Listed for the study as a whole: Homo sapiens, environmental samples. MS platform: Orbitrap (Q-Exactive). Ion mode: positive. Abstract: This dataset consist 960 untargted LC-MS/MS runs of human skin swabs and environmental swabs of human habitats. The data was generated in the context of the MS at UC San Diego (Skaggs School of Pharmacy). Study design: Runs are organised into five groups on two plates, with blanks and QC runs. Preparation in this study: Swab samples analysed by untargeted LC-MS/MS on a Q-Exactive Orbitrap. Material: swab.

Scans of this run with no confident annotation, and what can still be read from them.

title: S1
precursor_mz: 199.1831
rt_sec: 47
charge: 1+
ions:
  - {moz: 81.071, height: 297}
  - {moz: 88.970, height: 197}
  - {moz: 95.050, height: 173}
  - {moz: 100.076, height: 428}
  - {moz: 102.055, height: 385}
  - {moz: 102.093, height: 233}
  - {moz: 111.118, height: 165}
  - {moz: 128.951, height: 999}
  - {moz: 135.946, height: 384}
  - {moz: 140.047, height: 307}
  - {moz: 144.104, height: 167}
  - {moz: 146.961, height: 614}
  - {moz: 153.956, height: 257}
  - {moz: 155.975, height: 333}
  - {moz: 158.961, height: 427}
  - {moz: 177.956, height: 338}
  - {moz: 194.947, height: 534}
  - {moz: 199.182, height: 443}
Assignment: Small ions: 81.071 C6H9+.

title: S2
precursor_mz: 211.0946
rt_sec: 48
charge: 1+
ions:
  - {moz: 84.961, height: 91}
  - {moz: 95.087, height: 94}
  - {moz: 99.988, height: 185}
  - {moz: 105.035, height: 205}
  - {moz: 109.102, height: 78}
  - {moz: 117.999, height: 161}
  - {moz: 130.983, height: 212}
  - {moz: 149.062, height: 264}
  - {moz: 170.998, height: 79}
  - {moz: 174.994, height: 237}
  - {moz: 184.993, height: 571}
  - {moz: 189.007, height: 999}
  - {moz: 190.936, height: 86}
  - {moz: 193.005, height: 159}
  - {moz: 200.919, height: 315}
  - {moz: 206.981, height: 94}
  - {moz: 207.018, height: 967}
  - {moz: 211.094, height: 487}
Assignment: Ion formula probably C9H16NaO4+. A better scan would help confirm this. Much of the strong signal is not assigned to this ion.

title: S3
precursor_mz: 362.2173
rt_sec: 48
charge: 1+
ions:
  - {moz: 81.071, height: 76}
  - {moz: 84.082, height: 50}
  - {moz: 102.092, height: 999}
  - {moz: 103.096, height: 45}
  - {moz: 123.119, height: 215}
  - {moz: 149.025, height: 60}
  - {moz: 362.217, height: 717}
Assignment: Small ions: 102.092 C5H12NO+, 81.071 C6H9+. Formula candidates: C17H32NO7+ (score 0.49, explains 45%).

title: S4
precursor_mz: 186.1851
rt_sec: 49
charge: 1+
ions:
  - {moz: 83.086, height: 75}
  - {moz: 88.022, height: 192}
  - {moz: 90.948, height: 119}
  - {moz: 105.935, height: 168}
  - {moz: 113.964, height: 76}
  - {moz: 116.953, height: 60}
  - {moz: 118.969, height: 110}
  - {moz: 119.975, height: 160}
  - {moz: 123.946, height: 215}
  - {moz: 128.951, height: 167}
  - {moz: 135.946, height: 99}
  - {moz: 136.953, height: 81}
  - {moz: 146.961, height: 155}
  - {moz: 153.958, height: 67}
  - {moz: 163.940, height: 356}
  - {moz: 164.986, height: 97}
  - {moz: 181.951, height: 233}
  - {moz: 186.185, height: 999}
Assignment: Likely inorganic or metal-containing ion.

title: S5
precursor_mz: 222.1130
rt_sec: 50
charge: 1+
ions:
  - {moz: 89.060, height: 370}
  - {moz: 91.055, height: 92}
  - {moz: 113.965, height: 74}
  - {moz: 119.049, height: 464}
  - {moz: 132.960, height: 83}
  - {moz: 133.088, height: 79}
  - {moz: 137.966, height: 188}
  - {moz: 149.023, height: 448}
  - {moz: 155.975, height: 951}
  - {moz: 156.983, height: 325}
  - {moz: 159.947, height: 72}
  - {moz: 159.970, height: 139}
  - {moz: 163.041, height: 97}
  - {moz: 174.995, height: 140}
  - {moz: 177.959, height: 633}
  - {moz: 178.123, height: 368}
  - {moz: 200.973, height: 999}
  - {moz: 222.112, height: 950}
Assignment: Ion formula probably C12H16NO3+. A better scan would help confirm this. Much of the strong signal is not assigned to this ion.

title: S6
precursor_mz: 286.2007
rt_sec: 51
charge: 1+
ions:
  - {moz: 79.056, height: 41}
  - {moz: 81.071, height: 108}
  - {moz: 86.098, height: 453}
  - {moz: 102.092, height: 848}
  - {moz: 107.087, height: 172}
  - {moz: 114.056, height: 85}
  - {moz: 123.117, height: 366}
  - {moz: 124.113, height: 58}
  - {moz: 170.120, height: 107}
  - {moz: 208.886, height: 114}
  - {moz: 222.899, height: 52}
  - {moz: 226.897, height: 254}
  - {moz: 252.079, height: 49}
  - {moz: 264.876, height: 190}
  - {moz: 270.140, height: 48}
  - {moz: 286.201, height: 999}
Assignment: Ion formula probably C15H28NO4+.
Peak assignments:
- 286.201 C15H28NO4+ (precursor)
- 124.113 C8H14N+
- 114.056 C5H8NO2+
- 107.087 C8H11+
- 102.092 C5H12NO+
- 81.071 C6H9+

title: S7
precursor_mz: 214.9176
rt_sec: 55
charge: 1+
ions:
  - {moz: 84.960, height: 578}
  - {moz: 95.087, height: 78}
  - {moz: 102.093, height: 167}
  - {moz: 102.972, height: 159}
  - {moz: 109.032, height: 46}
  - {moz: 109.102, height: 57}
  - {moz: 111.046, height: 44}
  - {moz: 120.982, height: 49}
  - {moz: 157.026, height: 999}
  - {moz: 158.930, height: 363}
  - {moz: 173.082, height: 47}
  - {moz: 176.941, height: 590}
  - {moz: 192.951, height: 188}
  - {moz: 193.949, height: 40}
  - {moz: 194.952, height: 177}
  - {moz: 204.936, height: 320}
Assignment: Likely inorganic or metal-containing ion.

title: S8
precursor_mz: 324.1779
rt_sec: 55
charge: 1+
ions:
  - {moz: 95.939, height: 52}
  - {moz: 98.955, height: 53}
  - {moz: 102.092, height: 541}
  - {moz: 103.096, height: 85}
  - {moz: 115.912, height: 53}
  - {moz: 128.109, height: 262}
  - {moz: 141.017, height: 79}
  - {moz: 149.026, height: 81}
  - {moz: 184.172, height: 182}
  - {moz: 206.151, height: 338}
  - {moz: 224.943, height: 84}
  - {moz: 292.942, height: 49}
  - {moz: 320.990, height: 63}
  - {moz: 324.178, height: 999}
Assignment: [M+Na]+ of C15H27NO5; best candidate, uncertain: CC1(C)CC(OC(=O)CCC(=O)O)CC(C)(C)N1CCO. Another ion of the same compound would help confirm this.
Peak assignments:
- 324.178 C15H27NNaO5+ (precursor)
- 206.151 C11H21NNaO+
- 141.017 C4H6NaO4+
- 102.092 C5H12NO+

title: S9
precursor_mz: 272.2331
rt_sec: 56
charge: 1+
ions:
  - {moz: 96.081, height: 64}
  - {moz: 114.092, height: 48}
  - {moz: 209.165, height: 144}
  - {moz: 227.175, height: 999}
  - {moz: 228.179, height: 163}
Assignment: Neutral losses: C2H7N to 227.175. Small ions: 96.081 C6H10N+. Formula candidates: C14H30N3O2+ (score 0.45, explains 52%).

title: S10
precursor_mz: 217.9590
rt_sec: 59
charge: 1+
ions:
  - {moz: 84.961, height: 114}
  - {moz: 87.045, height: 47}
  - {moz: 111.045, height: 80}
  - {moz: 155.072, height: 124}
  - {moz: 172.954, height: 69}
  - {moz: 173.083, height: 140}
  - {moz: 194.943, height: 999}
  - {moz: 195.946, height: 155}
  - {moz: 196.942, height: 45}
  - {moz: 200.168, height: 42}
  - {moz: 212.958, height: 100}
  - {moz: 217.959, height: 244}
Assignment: Likely inorganic or metal-containing ion.

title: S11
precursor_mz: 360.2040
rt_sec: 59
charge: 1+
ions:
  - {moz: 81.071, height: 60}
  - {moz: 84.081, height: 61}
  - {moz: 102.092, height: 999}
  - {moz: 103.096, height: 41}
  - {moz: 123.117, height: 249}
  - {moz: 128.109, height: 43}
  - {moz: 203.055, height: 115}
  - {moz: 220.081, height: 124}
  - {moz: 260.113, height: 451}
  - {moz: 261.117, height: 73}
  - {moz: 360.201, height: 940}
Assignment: Small ions: 102.092 C5H12NO+, 84.081 C5H10N+, 81.071 C6H9+.

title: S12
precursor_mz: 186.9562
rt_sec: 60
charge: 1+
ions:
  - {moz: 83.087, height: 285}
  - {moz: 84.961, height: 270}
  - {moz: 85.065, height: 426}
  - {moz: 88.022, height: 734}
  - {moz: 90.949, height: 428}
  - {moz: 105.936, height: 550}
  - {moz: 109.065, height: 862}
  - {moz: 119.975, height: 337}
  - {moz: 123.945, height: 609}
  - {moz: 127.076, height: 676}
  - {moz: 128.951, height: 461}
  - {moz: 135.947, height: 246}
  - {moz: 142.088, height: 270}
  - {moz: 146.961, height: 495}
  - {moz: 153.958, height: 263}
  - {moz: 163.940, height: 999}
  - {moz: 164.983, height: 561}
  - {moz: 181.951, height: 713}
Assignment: Reads as iron adduct ion (FeC4H5NO4+). A better scan would help confirm this.

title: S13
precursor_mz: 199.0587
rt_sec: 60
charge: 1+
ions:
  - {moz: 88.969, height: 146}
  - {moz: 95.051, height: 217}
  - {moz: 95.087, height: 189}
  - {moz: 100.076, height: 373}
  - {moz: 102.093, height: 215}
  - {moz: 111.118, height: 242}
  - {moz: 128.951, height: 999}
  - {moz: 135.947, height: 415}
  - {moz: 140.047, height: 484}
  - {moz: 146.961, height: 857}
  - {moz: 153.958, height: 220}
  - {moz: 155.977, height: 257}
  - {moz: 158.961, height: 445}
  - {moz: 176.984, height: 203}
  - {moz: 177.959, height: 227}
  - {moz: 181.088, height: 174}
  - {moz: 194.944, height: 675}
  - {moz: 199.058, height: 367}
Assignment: Unassigned.

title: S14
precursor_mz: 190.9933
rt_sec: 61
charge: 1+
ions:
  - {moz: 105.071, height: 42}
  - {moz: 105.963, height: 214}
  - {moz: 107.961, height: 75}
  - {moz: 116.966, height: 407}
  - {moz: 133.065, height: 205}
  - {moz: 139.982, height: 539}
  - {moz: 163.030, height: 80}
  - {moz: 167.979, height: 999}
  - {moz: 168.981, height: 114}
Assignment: Likely inorganic or metal-containing ion.

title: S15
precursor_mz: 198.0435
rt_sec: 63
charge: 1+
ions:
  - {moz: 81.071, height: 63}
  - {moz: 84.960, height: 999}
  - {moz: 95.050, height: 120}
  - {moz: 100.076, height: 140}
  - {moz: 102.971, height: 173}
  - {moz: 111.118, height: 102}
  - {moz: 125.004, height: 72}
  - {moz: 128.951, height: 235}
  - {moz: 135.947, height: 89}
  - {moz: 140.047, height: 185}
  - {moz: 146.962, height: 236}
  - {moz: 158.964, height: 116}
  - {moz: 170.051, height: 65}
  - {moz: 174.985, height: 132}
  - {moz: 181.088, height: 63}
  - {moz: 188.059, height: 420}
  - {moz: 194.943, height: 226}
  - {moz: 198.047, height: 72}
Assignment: Small ions: 100.076 C5H10NO+, 95.050 C6H7O+.
